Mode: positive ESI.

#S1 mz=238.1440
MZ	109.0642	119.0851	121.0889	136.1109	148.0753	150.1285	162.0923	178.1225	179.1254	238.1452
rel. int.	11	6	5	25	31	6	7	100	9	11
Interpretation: Ion C13H20NO3+, likely [M+H]+ of C13H19NO3; structure open. Estimated probability 0.84. Observed at 330 s.
Assigned peaks: 238.1452 precursor | 178.1225 C11H16NO+ (C2H4O2 lost) | 148.0753 C9H10NO+ (C4H10O2 lost) | 136.1109 C9H14N+ | 119.0851 C9H11+ | 109.0642 C7H9O+

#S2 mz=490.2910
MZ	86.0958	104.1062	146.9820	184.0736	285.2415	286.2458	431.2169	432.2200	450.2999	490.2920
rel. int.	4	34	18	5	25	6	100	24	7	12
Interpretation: Probably LPC 14:0, C22H46NO7P, as [M+Na]+. Estimated probability 0.83. Observed at 385 s.
Assigned peaks: 490.2920 precursor | 431.2169 C19H37NaO7P+ (C3H9N lost) | 285.2415 C17H33O3+ | 146.9820 C2H5NaO4P+ | 104.1062 C5H14NO+ | 86.0958 C5H12N+

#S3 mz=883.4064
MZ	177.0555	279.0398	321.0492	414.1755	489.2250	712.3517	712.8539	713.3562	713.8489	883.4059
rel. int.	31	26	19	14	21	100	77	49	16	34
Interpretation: Unknown. Observed at 333 s.

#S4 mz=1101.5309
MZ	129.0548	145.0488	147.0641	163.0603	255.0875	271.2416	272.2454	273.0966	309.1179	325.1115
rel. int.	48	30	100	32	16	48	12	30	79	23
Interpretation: [M+H]+ of C50H84O26; a weak lead is C=CC(C)(CCC=C(C)CCC=C(C)CCC=C(C)COC1OC(COC2OC(C)C(O)C(O)C2O)C(O)C(O)C1OC1OC(CO)C(O)C(O)C1O)OC1OC(CO)C(OC2OC(CO)C(O)C(O)C2O)C(O)C1O or something close to it. Estimated probability 0.53. Observed at 286 s.
Assigned peaks: 325.1115 C12H21O10+ | 309.1179 C12H21O9+ | 273.0966 C12H17O7+ | 271.2416 C20H31+ | 163.0603 C6H11O5+ | 147.0641 C6H11O4+ | 145.0488 C6H9O4+ | 129.0548 C6H9O3+
Structure candidates for C50H84O26 [M+H]+, most likely first: 20% C=CC(C)(CCC=C(C)CCC=C(C)CCC=C(C)COC1OC(COC2OC(C)C(O)C(O)C2O)C(O)C(O)C1OC1OC(CO)C(O)C(O)C1O)OC1OC(CO)C(O)C(O)C1OC1OC(CO)C(O)C(O)C1O | 17% Capsianoside III, C=CC(C)(CCC=C(C)CCC=C(C)CCC=C(C)COC1OC(CO)C(O)C(O)C1OC1OC(COC2OC(C)C(O)C(O)C2O)C(O)C(O)C1O)OC1OC(CO)C(O)C(O)C1OC1OC(CO)C(O)C(O)C1O | 5% C=CC(C)(CCC=C(C)CCC=C(C)CCC=C(C)COC1OC(COC2OC(C)C(O)C(O)C2O)C(O)C(O)C1OC1OC(CO)C(O)C(O)C1O)OC1OC(CO)C(OC2OC(CO)C(O)C(O)C2O)C(O)C1O | 4% C=CC(C)(CCC=C(C)CCC=C(C)C(O)CC=C(C)COC1OC(COC2OC(C)C(O)C(O)C2O)C(OC2OC(C)C(O)C(O)C2O)C(O)C1O)OC1OC(CO)C(O)C(O)C1OC1OC(CO)C(O)C(O)C1O | 54% none of these

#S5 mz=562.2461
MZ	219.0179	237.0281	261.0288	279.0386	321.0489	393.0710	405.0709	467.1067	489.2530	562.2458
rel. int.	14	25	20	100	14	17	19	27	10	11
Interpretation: No confident match or formula. Observed at 297 s.

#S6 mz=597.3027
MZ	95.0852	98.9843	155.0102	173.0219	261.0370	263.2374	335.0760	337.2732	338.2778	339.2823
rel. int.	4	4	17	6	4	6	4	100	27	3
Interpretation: Tentatively the lipid LPI 18:2 (C27H49O12P, [M+H]+). Estimated probability 0.67. Observed at 395 s.
Assigned peaks: 337.2732 C21H37O3+ | 261.0370 C6H14O9P+ | 155.0102 C3H8O5P+ | 98.9843 H4O4P+

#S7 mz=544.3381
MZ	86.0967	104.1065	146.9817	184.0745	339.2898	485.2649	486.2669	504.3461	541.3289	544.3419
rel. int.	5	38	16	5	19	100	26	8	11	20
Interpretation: The ion is C26H52NNaO7P+. Observed at 432 s.

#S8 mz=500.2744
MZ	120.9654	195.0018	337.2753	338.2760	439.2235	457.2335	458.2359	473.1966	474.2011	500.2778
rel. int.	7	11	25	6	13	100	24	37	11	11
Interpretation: The ion is C23H44NNaO7P+. A better scan would help confirm this. Observed at 407 s.

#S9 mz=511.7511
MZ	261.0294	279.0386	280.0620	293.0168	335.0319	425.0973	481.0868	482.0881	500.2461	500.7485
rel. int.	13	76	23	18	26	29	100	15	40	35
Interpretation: Unassigned. Observed at 347 s.

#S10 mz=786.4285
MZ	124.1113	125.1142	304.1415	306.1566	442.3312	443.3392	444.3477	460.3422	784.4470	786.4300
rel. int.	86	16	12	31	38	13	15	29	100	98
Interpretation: Small ions: 124.1113 C8H14N+. Observed at 280 s.

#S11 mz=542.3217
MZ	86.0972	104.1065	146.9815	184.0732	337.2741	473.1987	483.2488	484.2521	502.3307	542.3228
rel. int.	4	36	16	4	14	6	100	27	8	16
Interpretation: The ion is C26H50NNaO7P+. Observed at 408 s.

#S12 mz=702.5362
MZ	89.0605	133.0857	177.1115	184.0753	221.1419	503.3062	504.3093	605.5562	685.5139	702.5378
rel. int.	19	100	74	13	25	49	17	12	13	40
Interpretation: Best ion formula, uncertain: C35H76NO12+. Estimated probability 0.63. Observed at 484 s.
Assigned peaks: 702.5378 precursor | 503.3062 C22H47O12+ | 184.0753 C12H10NO+ | 177.1115 C8H17O4+ | 133.0857 C6H13O3+
Structure candidates for C35H72O12 [M+NH4]+, most likely first: 26% CCCCCCCCCCCCCOCCOCCOCCOCCOCCOCCOCCOCCOCCOCCOCCO | 4% CCCCCCCCCCCC(C)OCCOCCOCCOCCOCCOCCOCCOCCOCCOCCOCCO (in silico) | 70% none of these

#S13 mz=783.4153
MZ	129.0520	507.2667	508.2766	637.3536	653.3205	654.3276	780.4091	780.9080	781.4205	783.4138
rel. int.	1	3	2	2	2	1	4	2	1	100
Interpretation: Precursor loses C6H10O4 to 637.3536. Observed at 340 s.

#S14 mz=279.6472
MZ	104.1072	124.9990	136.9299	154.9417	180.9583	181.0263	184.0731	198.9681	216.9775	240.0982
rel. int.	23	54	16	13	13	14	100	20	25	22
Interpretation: Unknown. Observed at 403 s.

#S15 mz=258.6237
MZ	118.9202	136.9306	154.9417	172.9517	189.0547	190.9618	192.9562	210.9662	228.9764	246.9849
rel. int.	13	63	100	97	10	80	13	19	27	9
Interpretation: Likely inorganic or metal-containing ion. Estimated probability 0.80. Observed at 407 s.

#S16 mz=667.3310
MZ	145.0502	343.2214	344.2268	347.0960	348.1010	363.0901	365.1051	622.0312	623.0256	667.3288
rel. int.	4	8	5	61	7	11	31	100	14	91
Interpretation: Ion C32H52NaO13+, likely [M+Na]+ of C32H52O13; structure open. Observed at 332 s.

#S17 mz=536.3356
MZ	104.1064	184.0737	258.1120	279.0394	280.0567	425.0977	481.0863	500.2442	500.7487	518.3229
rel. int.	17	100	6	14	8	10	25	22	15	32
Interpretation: Probably PC 18:1, C26H50NO8P, as [M+H]+. Estimated probability 0.80. Observed at 347 s.
Assigned peaks: 518.3229 C26H49NO7P+ (H2O lost) | 280.0567 C9H15NO7P+ | 258.1120 C15H16NO3+ | 184.0737 C5H15NO4P+ | 104.1064 C5H14NO+

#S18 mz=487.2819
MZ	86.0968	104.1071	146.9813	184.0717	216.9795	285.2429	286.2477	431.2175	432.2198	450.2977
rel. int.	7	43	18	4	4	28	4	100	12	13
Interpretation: Precursor loses C4H8 to 431.2175. Small ions: 104.1071 C5H14NO+. Often a marker: 104.1071 (choline); isomers are possible. Observed at 386 s.

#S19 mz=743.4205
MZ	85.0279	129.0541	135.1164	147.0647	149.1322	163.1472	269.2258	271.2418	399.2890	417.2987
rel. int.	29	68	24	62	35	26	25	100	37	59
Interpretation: Ion C38H63O14+, likely [M+H]+ of C38H62O14; structure open. Likely class: Prenol lipids. Estimated probability 0.76. Observed at 340 s.
Assigned peaks: 417.2987 C26H41O4+ | 399.2890 C26H39O3+ | 271.2418 C20H31+ | 269.2258 C20H29+ | 163.1472 C12H19+ | 149.1322 C11H17+ | 147.0647 C6H11O4+ | 135.1164 C10H15+ | 129.0541 C6H9O3+ | 85.0279 C4H5O2+

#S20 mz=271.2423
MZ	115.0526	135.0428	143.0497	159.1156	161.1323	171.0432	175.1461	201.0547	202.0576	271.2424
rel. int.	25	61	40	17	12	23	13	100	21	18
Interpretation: Best ion formula, uncertain: C20H31+. This spectrum alone may not be enough to confirm it. Much of the strong signal is not assigned to this ion. Observed at 342 s.

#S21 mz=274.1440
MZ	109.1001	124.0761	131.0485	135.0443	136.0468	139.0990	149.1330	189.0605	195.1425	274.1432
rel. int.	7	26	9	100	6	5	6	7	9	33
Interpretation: [M+H]+ of C16H19NO3, probably Piperamide-C5:1, O=C(C=CCCc1ccc2c(c1)OCO2)N1CCCC1. Estimated probability 0.70. Observed at 331 s.
Assigned peaks: 274.1432 precursor | 149.1330 C11H17+ | 135.0443 C8H7O2+ methylenedioxybenzyl or methoxybenzoyl | 131.0485 C9H7O+ | 124.0761 C7H10NO+ (piece *C=CC(=O)N1CCCC1) | 109.1001 C8H13+
Structure candidates for C16H19NO3 [M+H]+, most likely first: 70% Piperamide-C5:1, O=C(C=CCCc1ccc2c(c1)OCO2)N1CCCC1 | 30% none of these

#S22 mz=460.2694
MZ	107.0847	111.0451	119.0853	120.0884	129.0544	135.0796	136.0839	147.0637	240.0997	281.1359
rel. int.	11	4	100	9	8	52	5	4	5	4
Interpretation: Small ions: 129.0544 C6H9O3+, 119.0853 C9H11+, 107.0847 C8H11+. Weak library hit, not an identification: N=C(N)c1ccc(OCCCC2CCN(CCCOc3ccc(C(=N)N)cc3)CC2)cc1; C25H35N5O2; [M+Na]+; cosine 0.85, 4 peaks. Observed at 378 s.

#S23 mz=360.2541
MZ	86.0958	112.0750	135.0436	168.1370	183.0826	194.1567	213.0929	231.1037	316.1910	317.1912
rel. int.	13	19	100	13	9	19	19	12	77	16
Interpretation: Best ion formula, uncertain: C22H34NO3+. Estimated probability 0.68. Observed at 401 s.
Assigned peaks: 316.1910 C19H26NO3+ (C3H8 lost) | 168.1370 C10H18NO+ | 135.0436 C8H7O2+ | 112.0750 C6H10NO+ | 86.0958 C5H12N+

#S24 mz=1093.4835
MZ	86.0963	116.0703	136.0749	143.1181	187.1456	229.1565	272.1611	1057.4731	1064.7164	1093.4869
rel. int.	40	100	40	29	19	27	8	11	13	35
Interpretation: Small ions: 143.1181 C7H15N2O+, 136.0749 C8H10NO+, 116.0703 C5H10NO2+, 86.0963 C5H12N+. Often a marker: 136.0749 (tyrosine immonium), 86.0963 (leucine or isoleucine immonium); isomers are possible. Observed at 327 s.

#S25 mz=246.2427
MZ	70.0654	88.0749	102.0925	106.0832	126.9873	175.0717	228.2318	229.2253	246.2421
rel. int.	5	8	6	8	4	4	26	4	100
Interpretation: The ion is C14H32NO2+. A better scan would help confirm this. Estimated probability 0.98. Observed at 303 s.
Assigned peaks: 246.2421 precursor | 228.2318 C14H30NO+ (H2O lost)

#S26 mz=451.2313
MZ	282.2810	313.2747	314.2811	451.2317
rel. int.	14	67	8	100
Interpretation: Best ion formula, uncertain: C22H36NaO8+. This ion alone may not settle the call. Observed at 420 s.

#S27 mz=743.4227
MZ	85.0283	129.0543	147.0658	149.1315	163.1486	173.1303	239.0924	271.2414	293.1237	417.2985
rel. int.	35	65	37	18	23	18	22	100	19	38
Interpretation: Small ions: 149.1315 C11H17+, 147.0658 C7H7N4+, 129.0543 C6H9O3+, 85.0283 C4H5O2+. Observed at 297 s.

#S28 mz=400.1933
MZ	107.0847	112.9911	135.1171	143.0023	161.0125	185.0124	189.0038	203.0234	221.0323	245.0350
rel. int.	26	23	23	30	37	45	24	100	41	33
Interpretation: Small ions: 107.0847 C8H11+. Observed at 341 s.

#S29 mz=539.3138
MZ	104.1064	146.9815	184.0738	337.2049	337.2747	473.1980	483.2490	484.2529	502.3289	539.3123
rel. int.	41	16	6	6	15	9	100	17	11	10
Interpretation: Precursor loses C4H8 to 483.2490. Small ions: 104.1064 C5H14NO+. Often a marker: 104.1064 (choline); isomers are possible. Observed at 409 s.

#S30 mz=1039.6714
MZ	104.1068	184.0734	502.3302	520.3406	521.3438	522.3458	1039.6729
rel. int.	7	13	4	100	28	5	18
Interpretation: Best ion formula, uncertain: C52H101N2O14P2+. Much of the strong signal is not assigned to this ion. Observed at 409 s.

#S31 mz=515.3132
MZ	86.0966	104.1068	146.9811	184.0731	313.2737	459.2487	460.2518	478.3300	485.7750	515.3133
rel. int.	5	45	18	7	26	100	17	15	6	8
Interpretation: Precursor loses C4H8 to 459.2487. Small ions: 104.1068 C5H14NO+. Often a marker: 104.1068 (choline); isomers are possible. Observed at 421 s.

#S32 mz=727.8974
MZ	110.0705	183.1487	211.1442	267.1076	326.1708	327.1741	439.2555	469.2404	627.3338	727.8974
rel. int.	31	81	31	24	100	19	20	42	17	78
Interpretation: Small ions: 110.0705 C5H8N3+. Often a marker: 110.0705 (histidine immonium); isomers are possible. Observed at 292 s.

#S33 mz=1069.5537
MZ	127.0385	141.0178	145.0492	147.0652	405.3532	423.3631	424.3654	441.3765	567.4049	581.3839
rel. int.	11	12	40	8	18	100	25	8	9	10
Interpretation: Small ions: 147.0652 C6H11O4+, 145.0492 C6H9O4+, 141.0178 C6H5O4+, 127.0385 C6H7O3+. Observed at 366 s.

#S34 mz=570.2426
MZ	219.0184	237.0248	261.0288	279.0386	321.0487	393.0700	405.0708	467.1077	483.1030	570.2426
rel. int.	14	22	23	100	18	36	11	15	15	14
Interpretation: Unassigned. Observed at 285 s.

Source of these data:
Source given for the study: food metagenome
MS platform: maXis
Study design: Untargeted LC-MS/MS metabolomics of a plate of diverse complex food samples from the Global FoodOmics project. Each run is a different food item extracted with ethanol; no treatment comparison is designed.
Preparation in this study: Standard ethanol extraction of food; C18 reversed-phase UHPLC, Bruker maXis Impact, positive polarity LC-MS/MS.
Sample: food item: bell pepper stuffing; extract: ethanol; material: food; method: C18 RP-UHPLC, positive polarity, maXis Impact
Project: GFOP - Food - Plate9 complex
